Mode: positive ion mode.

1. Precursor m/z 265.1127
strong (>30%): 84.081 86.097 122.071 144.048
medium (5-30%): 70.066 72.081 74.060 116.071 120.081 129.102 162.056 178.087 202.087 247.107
Tentative composition C12H17N4OS+. A better scan would help confirm this. Retention 66 s.
Peaks: m/z 70.066 C4H8N+ | m/z 72.081 C4H10N+ | m/z 74.060 C3H8NO+ | m/z 84.081 C5H10N+ | m/z 86.097 C5H12N+ | m/z 120.081 C8H10N+ | m/z 122.071 C6H8N3+ | m/z 129.102 C6H13N2O+ | m/z 144.048 C6H10NOS+

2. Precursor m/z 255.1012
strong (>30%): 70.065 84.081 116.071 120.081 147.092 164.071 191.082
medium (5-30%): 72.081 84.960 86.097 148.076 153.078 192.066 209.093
Small ions: 147.092 C9H11N2+, 120.081 C8H10N+, 116.071 C5H10NO2+, 86.097 C5H12N+, 84.081 C5H10N+, 72.081 C4H10N+, 70.065 C4H8N+. Retention 66 s.

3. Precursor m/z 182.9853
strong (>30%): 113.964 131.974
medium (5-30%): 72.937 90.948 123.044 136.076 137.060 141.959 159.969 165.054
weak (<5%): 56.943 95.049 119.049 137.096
Likely inorganic or metal-containing ion. Retention 67 s.

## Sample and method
Species: Mus musculus
Instrument: Q Exactive
Preparation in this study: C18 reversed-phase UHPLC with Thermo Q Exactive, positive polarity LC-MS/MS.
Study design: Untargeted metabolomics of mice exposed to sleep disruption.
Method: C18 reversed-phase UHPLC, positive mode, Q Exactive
Treatment: sleep disruption (group not specified)
Strain: C57BL/6N
Project: ONR MouseStudy
